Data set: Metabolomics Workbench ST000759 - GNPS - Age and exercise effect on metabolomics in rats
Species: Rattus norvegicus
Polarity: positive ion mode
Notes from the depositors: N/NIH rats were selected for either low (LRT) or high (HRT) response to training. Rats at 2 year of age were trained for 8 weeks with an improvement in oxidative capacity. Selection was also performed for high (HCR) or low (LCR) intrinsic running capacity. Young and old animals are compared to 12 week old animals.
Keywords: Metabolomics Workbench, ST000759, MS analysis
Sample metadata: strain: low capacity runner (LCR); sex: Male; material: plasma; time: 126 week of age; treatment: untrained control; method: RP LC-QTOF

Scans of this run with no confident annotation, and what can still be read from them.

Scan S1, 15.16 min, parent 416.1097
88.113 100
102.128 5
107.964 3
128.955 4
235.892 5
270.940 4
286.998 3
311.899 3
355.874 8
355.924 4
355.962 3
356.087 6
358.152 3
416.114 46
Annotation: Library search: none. No confident formula. By mass alone: 102.128 C6H16N+, 88.113 C5H14N+.

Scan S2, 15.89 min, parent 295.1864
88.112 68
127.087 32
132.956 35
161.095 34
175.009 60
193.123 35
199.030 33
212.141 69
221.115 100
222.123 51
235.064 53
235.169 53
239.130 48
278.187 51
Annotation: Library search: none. Formula candidates: C13H23N6O2+, score 0.27. By mass alone: 127.087 C6H11N2O+, 88.112 C5H14N+.

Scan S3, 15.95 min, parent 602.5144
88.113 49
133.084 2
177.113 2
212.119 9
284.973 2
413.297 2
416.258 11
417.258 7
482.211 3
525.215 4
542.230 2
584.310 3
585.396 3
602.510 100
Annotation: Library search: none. Formula candidates: C38H68NO4+, score 0.42. By mass alone: 88.113 C5H14N+.

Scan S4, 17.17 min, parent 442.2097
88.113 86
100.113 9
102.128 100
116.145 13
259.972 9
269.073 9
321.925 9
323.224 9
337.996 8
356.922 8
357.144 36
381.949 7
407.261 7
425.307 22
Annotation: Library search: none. No confident formula. By mass alone: 102.128 C6H16N+, 100.113 C6H14N+, 88.113 C5H14N+.

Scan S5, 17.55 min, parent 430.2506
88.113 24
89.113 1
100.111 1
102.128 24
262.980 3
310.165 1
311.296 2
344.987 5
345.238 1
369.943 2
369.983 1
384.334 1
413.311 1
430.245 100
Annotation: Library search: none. No confident formula. By mass alone: 102.128 C6H16N+, 88.113 C5H14N+.

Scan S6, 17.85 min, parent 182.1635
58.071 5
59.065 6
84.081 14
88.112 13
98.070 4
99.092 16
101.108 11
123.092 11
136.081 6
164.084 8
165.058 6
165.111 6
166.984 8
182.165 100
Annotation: Ion C10H20N3+, likely [M+H]+ of C10H19N3; structure open.

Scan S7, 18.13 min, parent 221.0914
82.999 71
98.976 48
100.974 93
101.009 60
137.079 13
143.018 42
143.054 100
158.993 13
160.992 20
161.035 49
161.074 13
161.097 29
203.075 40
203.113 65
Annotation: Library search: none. No confident formula.

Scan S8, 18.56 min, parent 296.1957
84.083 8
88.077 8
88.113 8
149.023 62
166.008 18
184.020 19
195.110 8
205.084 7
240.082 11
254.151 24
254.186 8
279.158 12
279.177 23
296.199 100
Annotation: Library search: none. No confident formula. Precursor loses C2H2O to 254.186. By mass alone: 88.113 C5H14N+, 88.077 C4H10NO+.

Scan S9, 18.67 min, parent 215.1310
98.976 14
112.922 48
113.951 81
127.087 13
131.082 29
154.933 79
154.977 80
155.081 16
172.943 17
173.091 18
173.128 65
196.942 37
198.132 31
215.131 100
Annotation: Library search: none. No confident formula.

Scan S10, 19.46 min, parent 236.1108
57.073 6
98.977 13
113.060 26 C6H9O2+
135.055 6
152.048 8
152.080 9
158.011 20
159.065 100 C7H11O4+ (loss of C2H7NO2)
180.136 5
194.091 18
194.124 12
201.112 13
219.121 24
236.113 71 precursor
Annotation: Likely triacetin, CC(=O)OCC(COC(C)=O)OC(C)=O (C9H14O6, [M+NH4]+). Estimated probability 0.72.
Possible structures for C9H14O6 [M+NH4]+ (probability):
- triacetin, CC(=O)OCC(COC(C)=O)OC(C)=O 0.72
- something else 0.28
